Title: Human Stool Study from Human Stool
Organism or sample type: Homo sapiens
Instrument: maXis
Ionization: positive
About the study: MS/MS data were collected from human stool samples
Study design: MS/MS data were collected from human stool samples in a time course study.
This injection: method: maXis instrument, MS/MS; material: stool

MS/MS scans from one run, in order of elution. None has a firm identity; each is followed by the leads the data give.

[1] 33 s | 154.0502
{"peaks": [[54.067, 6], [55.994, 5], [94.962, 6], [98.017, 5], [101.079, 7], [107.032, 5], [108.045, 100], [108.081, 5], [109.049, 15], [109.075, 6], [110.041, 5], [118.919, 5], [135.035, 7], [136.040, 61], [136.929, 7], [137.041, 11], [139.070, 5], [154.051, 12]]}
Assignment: C7H8NO3+; most likely C7H7NO3 as [M+H]+. No structure assigned. This scan alone may not settle the call. (p = 0.82).
Peak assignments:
- 154.051: C7H8NO3+ (precursor)
- 136.040: C7H6NO2+ (loss of H2O)
- 108.045: C6H6NO+ (loss of CH2O2)
Ranked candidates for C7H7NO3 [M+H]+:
- 3-Hydroxyanthranilic acid, Nc1c(O)cccc1C(=O)O 0.06
- 2-Amino-5-hydroxybenzoic acid, Nc1ccc(O)cc1C(=O)O 0.04
- other 0.90

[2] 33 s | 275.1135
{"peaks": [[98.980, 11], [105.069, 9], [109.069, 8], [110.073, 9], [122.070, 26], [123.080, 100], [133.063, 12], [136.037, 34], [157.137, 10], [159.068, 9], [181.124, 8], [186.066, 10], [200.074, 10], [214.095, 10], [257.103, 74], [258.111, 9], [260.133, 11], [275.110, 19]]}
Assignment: Tentative formulas, best first: C13H15N4O3+ 0.49. Precursor loses H2O to 257.103.

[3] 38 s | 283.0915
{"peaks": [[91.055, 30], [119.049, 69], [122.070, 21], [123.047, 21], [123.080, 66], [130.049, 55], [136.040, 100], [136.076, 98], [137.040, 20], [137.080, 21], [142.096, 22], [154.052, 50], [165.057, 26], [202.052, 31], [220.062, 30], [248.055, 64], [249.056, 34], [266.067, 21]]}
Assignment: Best ion formula, uncertain: C12H15N2O6+. (p = 0.53).
Peak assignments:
- 266.067: C12H12NO6+ (loss of NH3)
- 248.055: C12H10NO5+ (loss of H2O + NH3)
- 220.062: C11H10NO4+ (loss of CH5NO2)
- 202.052: C11H8NO3+ (loss of CH7NO3)
- 136.076: C8H10NO+
- 136.040: C7H6NO2+
- 130.049: C5H8NO3+
- 123.080: C8H11O+
- 119.049: C8H7O+
- 91.055: C7H7+
Ranked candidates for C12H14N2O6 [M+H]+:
- NC(CCC(=O)Nc1ccc(O)c(C(=O)O)c1)C(=O)O 0.05
- O=C(O)NCC(=O)NC(Cc1ccc(O)cc1)C(=O)O (in silico) 0.05
- other 0.90

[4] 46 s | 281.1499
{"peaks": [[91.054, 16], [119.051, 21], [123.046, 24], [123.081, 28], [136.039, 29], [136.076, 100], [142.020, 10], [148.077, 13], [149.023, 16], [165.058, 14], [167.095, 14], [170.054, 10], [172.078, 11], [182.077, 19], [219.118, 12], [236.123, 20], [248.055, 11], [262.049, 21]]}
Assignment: C14H21N2O4+; most likely C14H20N2O4 as [M+H]+. No structure assigned. Class: Carboxylic acids and derivatives. (p = 0.78).
Peak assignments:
- 149.023: C8H5O3+
- 148.077: C9H10NO+
- 136.076: C8H10NO+
- 136.039: C7H6NO2+
- 123.081: C8H11O+
- 123.046: C7H7O2+
- 91.054: C7H7+
Ranked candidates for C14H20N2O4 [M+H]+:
- 2-(5-aminopentanoylamino)-3-(4-hydroxyphenyl)propanoic acid, NCCCCC(=O)NC(Cc1ccc(O)cc1)C(=O)O 0.14
- 2-(3-aminopentanoylamino)-3-(4-hydroxyphenyl)propanoic acid, CCC(N)CC(=O)NC(Cc1ccc(O)cc1)C(=O)O 0.08
- 2-(butylcarbamoylamino)-3-(4-hydroxyphenyl)propanoic acid, CCCCNC(=O)NC(Cc1ccc(O)cc1)C(=O)O 0.04
- 2-(4-aminopentanoylamino)-3-(4-hydroxyphenyl)propanoic acid, CC(N)CCC(=O)NC(Cc1ccc(O)cc1)C(=O)O 0.04
- CC(C)(N)CC(=O)NC(Cc1ccc(O)cc1)C(=O)O 0.04
- other 0.66

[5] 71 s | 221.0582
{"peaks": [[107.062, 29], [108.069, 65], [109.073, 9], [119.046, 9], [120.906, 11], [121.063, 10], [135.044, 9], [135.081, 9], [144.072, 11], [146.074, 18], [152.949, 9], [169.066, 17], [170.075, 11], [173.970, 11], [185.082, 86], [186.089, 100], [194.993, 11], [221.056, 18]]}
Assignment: Best ion formula, uncertain: C10H10ClN4+. (p = 0.55).
Peak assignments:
- 221.056: C10H10ClN4+ (precursor)
- 185.082: C10H9N4+ (loss of HCl)
- 107.062: C6H7N2+

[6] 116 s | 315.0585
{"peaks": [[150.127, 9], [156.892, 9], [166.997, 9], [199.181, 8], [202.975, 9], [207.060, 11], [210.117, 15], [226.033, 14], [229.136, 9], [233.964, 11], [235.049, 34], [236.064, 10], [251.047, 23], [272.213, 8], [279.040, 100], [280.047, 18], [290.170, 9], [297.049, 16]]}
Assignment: C15H11N2O6+; most likely C15H10N2O6 as [M+H]+. No structure assigned. This scan alone may not settle the call. (p = 0.89).
Peak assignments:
- 297.049: C15H9N2O5+ (loss of H2O)
- 226.033: C9H8NO6+ (loss of C6H3N)

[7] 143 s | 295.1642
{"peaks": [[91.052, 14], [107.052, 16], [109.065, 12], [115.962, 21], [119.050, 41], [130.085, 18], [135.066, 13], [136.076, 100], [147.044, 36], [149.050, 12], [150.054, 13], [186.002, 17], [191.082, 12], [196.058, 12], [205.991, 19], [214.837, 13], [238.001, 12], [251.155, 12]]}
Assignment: Best ion formula, uncertain: C15H23N2O4+. (p = 0.55).
Peak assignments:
- 196.058: C9H10NO4+ (loss of C6H13N)
- 191.082: C10H11N2O2+
- 150.054: C8H8NO2+
- 147.044: C9H7O2+
- 136.076: C8H10NO+
- 135.066: C5H11O4+
- 130.085: C6H12NO2+
- 119.050: C8H7O+
- 109.065: C7H9O+
- 91.052: C7H7+

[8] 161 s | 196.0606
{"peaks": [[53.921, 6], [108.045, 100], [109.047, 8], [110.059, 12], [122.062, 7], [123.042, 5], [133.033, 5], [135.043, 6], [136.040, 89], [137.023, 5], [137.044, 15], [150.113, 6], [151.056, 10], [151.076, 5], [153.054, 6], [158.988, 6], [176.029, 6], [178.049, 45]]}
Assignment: Likely N-Acetyl Mesalazine, CC(=O)Nc1ccc(O)c(C(=O)O)c1 (C9H9NO4, [M+H]+). Class: Benzene and substituted derivatives. (p = 0.82).
Peak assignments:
- 178.049: C9H8NO3+ (loss of H2O)
- 153.054: C8H9O3+ (loss of HNCO)
- 137.023: C7H5O3+ (*c1ccc(O)c(C(=O)O)c1)
- 136.040: C7H6NO2+ (loss of C2H4O2)
- 135.043: C8H7O2+ (loss of CH3NO2)
- 123.042: C7H7O2+ (loss of C2H3NO2)
- 110.059: C6H8NO+ (loss of C3H2O3)
- 108.045: C6H6NO+ (loss of C3H4O3)
Ranked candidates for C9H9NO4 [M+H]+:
- N-Acetyl Mesalazine, CC(=O)Nc1ccc(O)c(C(=O)O)c1 0.82
- other 0.18

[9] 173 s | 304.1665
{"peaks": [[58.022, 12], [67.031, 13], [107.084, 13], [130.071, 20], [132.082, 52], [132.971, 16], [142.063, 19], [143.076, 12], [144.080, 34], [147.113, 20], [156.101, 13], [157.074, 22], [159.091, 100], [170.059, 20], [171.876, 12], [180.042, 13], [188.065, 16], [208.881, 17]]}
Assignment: C16H22N3O3+; most likely C16H21N3O3 as [M+H]+. No structure assigned. This scan alone may not settle the call. (p = 0.72).
Peak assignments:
- 180.042: C7H6N3O3+
- 170.059: C11H8NO+
- 159.091: C10H11N2+
- 156.101: C8H14NO2+
- 147.113: C6H15N2O2+
- 144.080: C10H10N+
- 132.082: C9H10N+
- 107.084: C8H11+
Ranked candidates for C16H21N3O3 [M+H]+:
- tryptophylvaline, CC(C)C(NC(=O)C(N)Cc1c[nH]c2ccccc12)C(=O)O 0.18
- CCCC(NC(=O)C(N)Cc1c[nH]c2ccccc12)C(=O)O (in silico) 0.03
- 2-(2-aminopentanoylamino)-3-(1H-indol-3-yl)propanoic acid, CCCC(N)C(=O)NC(Cc1c[nH]c2ccccc12)C(=O)O 0.03
- Val-trp, CC(C)C(N)C(=O)NC(Cc1c[nH]c2ccccc12)C(=O)O 0.03
- other 0.73

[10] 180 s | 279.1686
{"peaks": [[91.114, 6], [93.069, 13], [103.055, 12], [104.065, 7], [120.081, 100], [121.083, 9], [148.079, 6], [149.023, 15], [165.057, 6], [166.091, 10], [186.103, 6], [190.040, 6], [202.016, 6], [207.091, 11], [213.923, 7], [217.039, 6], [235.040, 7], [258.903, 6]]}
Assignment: C15H23N2O3+; most likely C15H22N2O3 as [M+H]+. No structure assigned. Class: Carboxylic acids and derivatives. (p = 0.90).
Peak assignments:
- 149.023: C8H5O3+
- 120.081: C8H10N+
- 103.055: C8H7+
- 93.069: C7H9+

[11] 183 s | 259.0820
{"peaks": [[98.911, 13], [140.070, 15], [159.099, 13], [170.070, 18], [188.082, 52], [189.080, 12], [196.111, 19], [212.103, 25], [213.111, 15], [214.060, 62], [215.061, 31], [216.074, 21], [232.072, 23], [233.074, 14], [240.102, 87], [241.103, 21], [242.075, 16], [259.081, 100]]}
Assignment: Precursor loses HCN to 232.072, CH3NO to 214.060.

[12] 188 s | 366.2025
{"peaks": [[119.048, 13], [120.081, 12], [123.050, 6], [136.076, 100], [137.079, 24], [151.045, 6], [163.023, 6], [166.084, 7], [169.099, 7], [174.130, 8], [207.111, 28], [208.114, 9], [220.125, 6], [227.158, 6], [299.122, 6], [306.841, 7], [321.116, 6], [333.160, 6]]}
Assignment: Best ion formula, uncertain: C18H28N3O5+. (p = 0.57).
Peak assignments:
- 207.111: C11H15N2O2+
- 169.099: C8H13N2O2+
- 136.076: C8H10NO+
- 120.081: C8H10N+
- 119.048: C8H7O+
Ranked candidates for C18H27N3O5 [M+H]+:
- Tyr-Ala-Leu, CC(C)CC(NC(=O)C(C)NC(=O)C(N)Cc1ccc(O)cc1)C(=O)O 0.07
- Ala-Tyr-Leu, CC(C)CC(NC(=O)C(Cc1ccc(O)cc1)NC(=O)C(C)N)C(=O)O 0.05
- Tyr-Ala-Ile, CCC(C)C(NC(=O)C(C)NC(=O)C(N)Cc1ccc(O)cc1)C(=O)O 0.04
- other 0.84

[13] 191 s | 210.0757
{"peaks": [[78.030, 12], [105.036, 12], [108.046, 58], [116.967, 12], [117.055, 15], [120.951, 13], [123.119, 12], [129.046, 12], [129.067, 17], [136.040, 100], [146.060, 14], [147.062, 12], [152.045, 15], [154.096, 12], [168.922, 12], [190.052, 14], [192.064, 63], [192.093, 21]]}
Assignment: Composition C10H12NO4+; not identified further. Much of the strong signal is not assigned to this ion.

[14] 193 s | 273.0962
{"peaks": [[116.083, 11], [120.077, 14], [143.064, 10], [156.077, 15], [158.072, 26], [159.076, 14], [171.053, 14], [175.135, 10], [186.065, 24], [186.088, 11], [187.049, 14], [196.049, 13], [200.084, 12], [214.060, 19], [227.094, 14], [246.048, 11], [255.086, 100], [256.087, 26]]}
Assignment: Tentative formulas, best first: C13H13N4O3+ 0.21. Precursor loses H2O to 255.086.

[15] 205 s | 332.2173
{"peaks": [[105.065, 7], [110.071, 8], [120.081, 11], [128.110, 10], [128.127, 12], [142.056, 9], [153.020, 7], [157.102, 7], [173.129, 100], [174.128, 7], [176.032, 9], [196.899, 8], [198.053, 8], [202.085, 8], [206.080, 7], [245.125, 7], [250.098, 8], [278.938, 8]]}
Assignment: C15H30N3O5+; most likely C15H29N3O5 as [M+H]+. No structure assigned. This scan alone may not settle the call. (p = 0.88).
Peak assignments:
- 176.032: C4H6N3O5+
- 174.128: C12H16N+
- 173.129: C8H17N2O2+
- 157.102: C12H13+
- 120.081: C8H10N+
- 110.071: C5H8N3+
- 105.065: C3H9N2O2+

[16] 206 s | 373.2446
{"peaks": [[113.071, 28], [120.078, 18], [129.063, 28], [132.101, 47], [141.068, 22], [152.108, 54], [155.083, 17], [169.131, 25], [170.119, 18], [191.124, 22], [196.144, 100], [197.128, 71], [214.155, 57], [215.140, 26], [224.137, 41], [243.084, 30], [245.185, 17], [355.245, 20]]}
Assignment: C17H33N4O5+; most likely C17H32N4O5 as [M+H]+. No structure assigned. This scan alone may not settle the call. (p = 0.81).
Peak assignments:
- 245.185: C12H25N2O3+
- 224.137: C11H18N3O2+
- 215.140: C10H19N2O3+
- 214.155: C10H20N3O2+
- 197.128: C10H17N2O2+
- 196.144: C10H18N3O+
- 170.119: C9H16NO2+
- 152.108: C9H14NO+
- 141.068: C11H9+
- 132.101: C6H14NO2+
- 120.078: C3H10N3O2+
- 113.071: C5H9N2O+

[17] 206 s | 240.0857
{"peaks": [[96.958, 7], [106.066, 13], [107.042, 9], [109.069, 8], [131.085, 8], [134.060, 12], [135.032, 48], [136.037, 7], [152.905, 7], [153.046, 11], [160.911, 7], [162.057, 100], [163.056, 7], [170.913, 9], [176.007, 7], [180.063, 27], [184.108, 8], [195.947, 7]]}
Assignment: Composition C11H14NO5+; not identified further. This scan alone may not settle the call. Much of the strong signal is not assigned to this ion.

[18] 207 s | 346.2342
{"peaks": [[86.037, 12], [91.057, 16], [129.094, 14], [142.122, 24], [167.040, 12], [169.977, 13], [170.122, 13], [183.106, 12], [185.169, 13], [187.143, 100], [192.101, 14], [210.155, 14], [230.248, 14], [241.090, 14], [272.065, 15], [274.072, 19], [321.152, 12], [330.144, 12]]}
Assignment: Best ion formula, uncertain: C16H32N3O5+. This scan alone may not settle the call. Much of the strong signal is not assigned to this ion.

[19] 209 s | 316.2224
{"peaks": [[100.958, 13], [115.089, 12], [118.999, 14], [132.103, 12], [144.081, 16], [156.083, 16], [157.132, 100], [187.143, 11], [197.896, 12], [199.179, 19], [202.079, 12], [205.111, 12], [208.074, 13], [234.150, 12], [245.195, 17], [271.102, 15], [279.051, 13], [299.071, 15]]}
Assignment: C15H30N3O4+; most likely C15H29N3O4 as [M+H]+. No structure assigned. This scan alone may not settle the call. (p = 0.74).
Peak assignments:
- 234.150: C14H20NO2+ (loss of CH10N2O2)
- 199.179: C11H23N2O+
- 187.143: C9H19N2O2+
- 157.132: C8H17N2O+
- 156.083: C11H10N+
- 144.081: C10H10N+
- 132.103: C6H14NO2+
Ranked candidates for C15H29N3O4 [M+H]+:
- Leu-Ala-Leu, CC(C)CC(N)C(=O)NC(C)C(=O)NC(CC(C)C)C(=O)O 0.15
- Ala-Leu-Leu, CC(C)CC(NC(=O)C(CC(C)C)NC(=O)C(C)N)C(=O)O 0.05
- Ala-Leu-Ile, CCC(C)C(NC(=O)C(CC(C)C)NC(=O)C(C)N)C(=O)O 0.05
- Ala-Ile-Ile, CCC(C)C(NC(=O)C(NC(=O)C(C)N)C(C)CC)C(=O)O 0.04
- Ala-Ile-Leu, CCC(C)C(NC(=O)C(C)N)C(=O)NC(CC(C)C)C(=O)O 0.04
- other 0.67

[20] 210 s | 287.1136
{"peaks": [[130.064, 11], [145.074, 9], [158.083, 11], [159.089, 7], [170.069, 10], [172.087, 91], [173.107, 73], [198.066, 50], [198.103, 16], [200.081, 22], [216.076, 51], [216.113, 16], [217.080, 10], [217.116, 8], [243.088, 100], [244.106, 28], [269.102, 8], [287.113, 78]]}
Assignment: Likely 10-(2-hydroxyethyl)-7,8-dimethylbenzo[g]pteridine-2,4-dione, Cc1cc2nc3c(=O)[nH]c(=O)nc-3n(CCO)c2cc1C (C14H14N4O3, [M+H]+). Class: Pteridines and derivatives. (p = 0.77).
Peak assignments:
- 287.113: C14H15N4O3+ (precursor)
- 269.102: C14H13N4O2+ (loss of H2O)
- 244.106: C13H14N3O2+ (loss of HNCO)
- 243.088: C12H11N4O2+ (loss of C2H4O)
- 216.113: C12H14N3O+ (loss of C2HNO2)
- 216.076: C11H10N3O2+ (loss of C3H5NO)
- 200.081: C11H10N3O+ (loss of C3H5NO2)
- 198.103: C12H12N3+ (loss of C2H3NO3)
- 198.066: C11H8N3O+ (loss of C3H7NO2)
- 173.107: C11H13N2+
- 172.087: C10H10N3+
- 130.064: C9H8N+
Ranked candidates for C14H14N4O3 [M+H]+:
- 10-(2-hydroxyethyl)-7,8-dimethylbenzo[g]pteridine-2,4-dione, Cc1cc2nc3c(=O)[nH]c(=O)nc-3n(CCO)c2cc1C 0.77
- other 0.23

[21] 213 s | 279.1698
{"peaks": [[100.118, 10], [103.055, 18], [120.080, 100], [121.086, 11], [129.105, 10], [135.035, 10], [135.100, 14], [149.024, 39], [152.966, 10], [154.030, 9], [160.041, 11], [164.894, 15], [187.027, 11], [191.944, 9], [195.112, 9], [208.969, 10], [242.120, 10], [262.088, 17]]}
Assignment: Best ion formula, uncertain: C15H23N2O3+. (p = 0.55).
Peak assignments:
- 195.112: C10H15N2O2+ (loss of C5H8O)
- 149.024: C8H5O3+
- 120.080: C8H10N+
- 103.055: C8H7+

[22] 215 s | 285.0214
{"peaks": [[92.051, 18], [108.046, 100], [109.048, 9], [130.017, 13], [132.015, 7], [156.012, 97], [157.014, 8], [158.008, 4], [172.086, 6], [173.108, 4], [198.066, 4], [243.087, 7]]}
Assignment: Likely Sulfachloropyridazine, Nc1ccc(S(=O)(=O)Nc2ccc(Cl)nn2)cc1 (C10H9ClN4O2S, [M+H]+). Class: Benzene and substituted derivatives. (p = 0.82).
Peak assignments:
- 172.086: C10H10N3+
- 156.012: C6H6NO2S+ (*S(=O)(=O)c1ccc(N)cc1)
- 130.017: C4H5ClN3+ (*Nc1ccc(Cl)nn1)
- 108.046: C6H6NO+
Ranked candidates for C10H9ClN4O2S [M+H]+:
- Sulfachloropyridazine, Nc1ccc(S(=O)(=O)Nc2ccc(Cl)nn2)cc1 0.82
- Sulfaclozine, Nc1ccc(S(=O)(=O)Nc2cncc(Cl)n2)cc1 0.06
- other 0.12

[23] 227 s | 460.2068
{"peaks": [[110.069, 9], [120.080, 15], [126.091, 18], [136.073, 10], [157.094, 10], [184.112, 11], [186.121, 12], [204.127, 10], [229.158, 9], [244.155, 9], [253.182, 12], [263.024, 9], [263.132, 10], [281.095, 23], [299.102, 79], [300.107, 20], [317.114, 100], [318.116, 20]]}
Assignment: Best ion formula, uncertain: C23H30N3O7+. This scan alone may not settle the call. (p = 0.71).
Peak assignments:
- 299.102: C16H15N2O4+
- 244.155: C12H22NO4+
- 229.158: C16H21O+
- 184.112: C13H14N+
- 126.091: C7H12NO+
- 120.080: C8H10N+

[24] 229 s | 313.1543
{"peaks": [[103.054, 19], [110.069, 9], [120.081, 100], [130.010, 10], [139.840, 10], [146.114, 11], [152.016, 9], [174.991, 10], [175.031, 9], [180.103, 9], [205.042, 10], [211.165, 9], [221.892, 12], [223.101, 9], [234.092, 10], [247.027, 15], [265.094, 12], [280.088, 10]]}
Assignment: C18H21N2O3+; most likely C18H20N2O3 as [M+H]+. No structure assigned. (p = 0.84).
Peak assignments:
- 265.094: C16H13N2O2+ (loss of C2H8O)
- 234.092: C16H12NO+ (loss of C2H9NO2)
- 180.103: C10H14NO2+
- 120.081: C8H10N+
- 103.054: C8H7+
Ranked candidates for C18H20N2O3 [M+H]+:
- Phe-Phe, NC(Cc1ccccc1)C(=O)NC(Cc1ccccc1)C(=O)O 0.36
- Cc1ccc(NC(=O)NC(Cc2ccccc2)C(=O)O)cc1C 0.04
- other 0.60

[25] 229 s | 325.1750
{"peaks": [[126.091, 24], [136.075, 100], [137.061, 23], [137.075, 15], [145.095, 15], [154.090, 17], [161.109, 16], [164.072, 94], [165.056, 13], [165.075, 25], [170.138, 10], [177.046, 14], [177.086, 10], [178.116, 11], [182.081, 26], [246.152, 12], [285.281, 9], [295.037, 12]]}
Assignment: Best ion formula, uncertain: C16H25N2O5+. This spectrum alone may not be enough to confirm it. (p = 0.61).
Peak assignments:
- 246.152: C15H20NO2+ (loss of CH5NO3)
- 182.081: C9H12NO3+
- 177.086: C6H13N2O4+
- 165.056: C9H9O3+
- 164.072: C9H10NO2+
- 161.109: C10H13N2+
- 137.061: C8H9O2+
- 136.075: C8H10NO+
- 126.091: C7H12NO+
